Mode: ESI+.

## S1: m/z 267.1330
m/z 71.013 height 11 assignment C3H3O2+
m/z 74.060 height 13 assignment C3H8NO+
m/z 89.023 height 15 assignment C3H5O3+
m/z 97.957 height 11
m/z 98.984 height 111
m/z 127.901 height 12
m/z 131.171 height 11
m/z 158.996 height 14
m/z 170.913 height 14
m/z 177.053 height 15
m/z 195.102 height 14 assignment C11H15O3+ (C2H4N2O lost)
m/z 221.127 height 186 assignment C12H17N2O2+ (CH2O2 lost)
m/z 239.042 height 20
m/z 249.123 height 21 assignment C13H17N2O3+ (H2O lost)
m/z 250.878 height 14
m/z 267.133 height 1000 assignment precursor
Annotation: Ion C13H19N2O4+, likely [M+H]+ of C13H18N2O4; structure open. Confidence 0.82. Retention 143 s.
Ranked candidates for C13H18N2O4 [M+H]+: COc1cc(OC)nc(C2CCCCC2C(=O)O)n1: 0.11 | other: 0.89

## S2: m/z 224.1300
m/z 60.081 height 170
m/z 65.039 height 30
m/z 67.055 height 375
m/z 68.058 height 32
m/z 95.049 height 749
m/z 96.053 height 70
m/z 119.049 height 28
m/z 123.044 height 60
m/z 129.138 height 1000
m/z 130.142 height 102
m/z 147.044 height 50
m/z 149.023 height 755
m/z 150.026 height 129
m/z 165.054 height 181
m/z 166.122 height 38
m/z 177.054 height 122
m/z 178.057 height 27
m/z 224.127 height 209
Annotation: Fragments with one fitting formula: 95.049 C6H7O+, 67.055 C5H7+, 60.081 C3H10N+. Formula: undetermined. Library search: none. Retention 130 s.

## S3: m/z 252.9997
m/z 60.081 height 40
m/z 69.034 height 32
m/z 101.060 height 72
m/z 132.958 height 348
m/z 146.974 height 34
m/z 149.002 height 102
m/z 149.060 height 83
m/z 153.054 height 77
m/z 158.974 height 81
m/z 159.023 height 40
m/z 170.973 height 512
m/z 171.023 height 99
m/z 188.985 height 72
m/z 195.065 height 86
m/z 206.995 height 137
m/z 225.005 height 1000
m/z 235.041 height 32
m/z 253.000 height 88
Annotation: Losses from the precursor: CO to 225.005, CH2O2 to 206.995. Formula: undetermined. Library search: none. Retention 120 s.

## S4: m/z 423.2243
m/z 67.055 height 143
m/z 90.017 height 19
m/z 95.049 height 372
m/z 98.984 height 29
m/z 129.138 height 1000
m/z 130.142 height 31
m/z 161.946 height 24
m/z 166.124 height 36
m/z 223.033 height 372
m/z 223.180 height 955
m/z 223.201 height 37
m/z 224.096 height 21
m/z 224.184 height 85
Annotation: Fragments with one fitting formula: 129.138 C7H17N2+, 95.049 C6H7O+, 67.055 C5H7+. Formula: undetermined. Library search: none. Retention 153 s.

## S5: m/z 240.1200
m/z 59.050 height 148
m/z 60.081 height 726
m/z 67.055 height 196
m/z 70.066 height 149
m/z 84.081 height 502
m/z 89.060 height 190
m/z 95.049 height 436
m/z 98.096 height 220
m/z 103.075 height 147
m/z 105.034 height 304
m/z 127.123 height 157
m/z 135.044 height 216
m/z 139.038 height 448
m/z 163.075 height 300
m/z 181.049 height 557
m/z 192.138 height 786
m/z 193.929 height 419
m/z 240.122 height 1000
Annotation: Fragments with one fitting formula: 103.075 C5H11O2+, 98.096 C6H12N+, 89.060 C4H9O2+, 84.081 C5H10N+, 70.066 C4H8N+, 67.055 C5H7+, 60.081 C3H10N+, 59.050 C3H7O+. Often a marker: 89.060 (polyethylene glycol unit), 84.081 (lysine or pipecolate immonium), 70.066 (proline immonium); isomers are possible. Formula: undetermined. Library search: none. Retention 132 s.

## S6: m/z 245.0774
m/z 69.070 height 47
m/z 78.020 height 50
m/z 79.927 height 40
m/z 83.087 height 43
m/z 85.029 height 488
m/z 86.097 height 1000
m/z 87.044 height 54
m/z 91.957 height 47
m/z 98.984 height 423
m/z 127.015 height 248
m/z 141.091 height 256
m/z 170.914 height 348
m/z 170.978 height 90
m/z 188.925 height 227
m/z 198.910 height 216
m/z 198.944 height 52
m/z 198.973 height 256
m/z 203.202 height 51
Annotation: Fragments with one fitting formula: 141.091 C8H13O2+, 87.044 C4H7O2+, 86.097 C5H12N+, 85.029 C4H5O2+. Often a marker: 86.097 (leucine or isoleucine immonium); isomers are possible. Formula: undetermined. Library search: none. Retention 156 s.

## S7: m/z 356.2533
m/z 73.047 height 37
m/z 91.057 height 14
m/z 118.086 height 1000 assignment C5H12NO2+
m/z 119.090 height 38
m/z 161.096 height 24
m/z 175.058 height 61
m/z 177.091 height 13
m/z 192.138 height 21
m/z 205.068 height 160
m/z 206.066 height 25
m/z 239.175 height 101 assignment C13H23N2O2+
m/z 249.185 height 31
Annotation: Tentative composition C18H34N3O4+. Confidence 0.65. Retention 121 s.
Ranked candidates for C18H33N3O4 [M+H]+: CC(C)C(N)C(=O)NCC1CCC(C(=O)NC(C(=O)O)C(C)C)CC1: 0.41 | CC(C)C(NC(=O)CCCCCNC(=O)NC1CCCCC1)C(=O)O: 0.04 | other: 0.55

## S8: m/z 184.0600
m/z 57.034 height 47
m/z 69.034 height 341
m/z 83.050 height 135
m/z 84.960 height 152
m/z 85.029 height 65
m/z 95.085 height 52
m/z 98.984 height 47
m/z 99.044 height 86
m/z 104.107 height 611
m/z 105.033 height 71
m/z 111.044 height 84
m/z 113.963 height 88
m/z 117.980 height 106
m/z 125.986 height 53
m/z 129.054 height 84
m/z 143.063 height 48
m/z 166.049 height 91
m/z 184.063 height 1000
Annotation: Losses from the precursor: H2O to 166.049. Fragments with one fitting formula: 99.044 C5H7O2+, 85.029 C4H5O2+, 83.050 C5H7O+, 69.034 C4H5O+, 57.034 C3H5O+. Formula: undetermined. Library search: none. Retention 144 s.

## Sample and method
The study covers: Bacteria, Fungi
MS platform: Q Exactive Plus
Setting: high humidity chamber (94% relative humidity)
Material: building material coupon swab
Title: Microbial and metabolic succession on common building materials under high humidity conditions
Keywords: metabolomics, built environment
